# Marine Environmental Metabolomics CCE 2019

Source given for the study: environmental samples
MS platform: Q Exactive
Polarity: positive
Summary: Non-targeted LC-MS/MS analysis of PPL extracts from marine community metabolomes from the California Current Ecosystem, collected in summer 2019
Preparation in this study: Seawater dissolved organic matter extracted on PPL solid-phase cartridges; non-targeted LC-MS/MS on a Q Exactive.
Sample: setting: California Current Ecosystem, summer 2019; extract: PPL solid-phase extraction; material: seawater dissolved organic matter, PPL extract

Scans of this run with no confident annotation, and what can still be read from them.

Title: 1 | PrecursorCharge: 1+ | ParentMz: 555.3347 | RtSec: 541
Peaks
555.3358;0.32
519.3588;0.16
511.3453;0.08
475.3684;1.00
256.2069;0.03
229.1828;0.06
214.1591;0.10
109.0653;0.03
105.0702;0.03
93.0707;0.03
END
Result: Precursor loses HCl to 519.3588, HPO3 to 475.3684. Candidate ion formulas, none certain: C33H48ClN2O3+ 0.10. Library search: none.

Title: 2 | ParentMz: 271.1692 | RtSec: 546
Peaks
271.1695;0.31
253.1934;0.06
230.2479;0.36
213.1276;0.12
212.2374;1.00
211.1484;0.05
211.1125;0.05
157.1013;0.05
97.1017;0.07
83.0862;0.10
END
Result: Ion formula C18H23O2+; adduct and structure open. Much of the strong signal is not assigned to this ion.

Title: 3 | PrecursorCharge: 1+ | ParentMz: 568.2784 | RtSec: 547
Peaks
233.1901;1.00 [C16H25O+]
215.1795;0.98 [C16H23+]
173.1327;0.23 [C13H17+]
149.1326;0.43 [C11H17+]
135.1170;0.55 [C10H15+]
133.1013;0.23
121.1015;0.29 [C9H13+]
95.0861;0.23 [C7H11+]
93.0704;0.28 [C7H9+]
81.0705;0.27 [C6H9+]
END
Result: Tentatively the lipid SQMG 16:3 (C25H42O11S, [M+NH4]+).
